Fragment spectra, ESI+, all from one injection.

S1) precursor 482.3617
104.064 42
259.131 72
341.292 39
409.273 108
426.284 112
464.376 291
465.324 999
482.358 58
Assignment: Candidate ion formulas, none certain: C31H48NO3+ 0.26. RT 24.3 min.

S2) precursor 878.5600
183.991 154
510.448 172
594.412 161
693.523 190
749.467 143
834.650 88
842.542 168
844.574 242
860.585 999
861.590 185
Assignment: Losses from the precursor: H2S to 844.574, 2 H2O to 842.542. RT 24.3 min.

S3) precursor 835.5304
183.986 233
482.427 177
483.361 172 C28H52O4P+
575.484 982
611.388 98 C30H60O10P+
650.527 339
799.611 168
816.561 281
817.589 999
818.568 177
Assignment: Ion formula probably C43H80O13P+. A better scan would help confirm this. RT 24.4 min.

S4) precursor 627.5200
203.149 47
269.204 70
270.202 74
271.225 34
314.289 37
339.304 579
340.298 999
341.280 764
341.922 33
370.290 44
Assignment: Ion formula probably C41H69O4+. RT 24.5 min.

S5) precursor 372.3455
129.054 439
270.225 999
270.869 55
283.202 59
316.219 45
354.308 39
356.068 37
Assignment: Ion formula probably C22H46NO3+. A better scan would help confirm this. Some main peaks are unassigned, so the spectrum may be mixed. RT 24.6 min.

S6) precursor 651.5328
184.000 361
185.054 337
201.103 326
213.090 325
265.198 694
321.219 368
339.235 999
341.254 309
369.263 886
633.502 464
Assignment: Ion formula probably C43H71O4+. A better scan would help confirm this. Some main peaks are unassigned, so the spectrum may be mixed. RT 24.6 min.

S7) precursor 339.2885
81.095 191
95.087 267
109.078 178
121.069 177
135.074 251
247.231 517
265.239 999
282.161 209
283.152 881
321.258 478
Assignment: Ion formula probably C21H39O3+. A better scan would help confirm this. Some main peaks are unassigned, so the spectrum may be mixed. RT 24.6 min.

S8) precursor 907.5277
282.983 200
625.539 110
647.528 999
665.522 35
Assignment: Ion C47H81NaO13P+, likely [M+Na]+ of C47H81O13P; structure open. A better scan would help confirm this. RT 24.7 min.

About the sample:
Species: Homo sapiens
Instrument: LTQ Orbitrap Velos
Preparation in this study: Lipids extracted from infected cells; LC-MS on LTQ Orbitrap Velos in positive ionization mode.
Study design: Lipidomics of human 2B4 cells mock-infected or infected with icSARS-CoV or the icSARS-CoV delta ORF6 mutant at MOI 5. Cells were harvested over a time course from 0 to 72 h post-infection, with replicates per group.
Sample: method: lipidomics, positive ionization, LTQ Orbitrap Velos; dose: MOI 5; treatment: mock infection; strain: 2B4; material: cells; time: 60 h post-infection
Dataset: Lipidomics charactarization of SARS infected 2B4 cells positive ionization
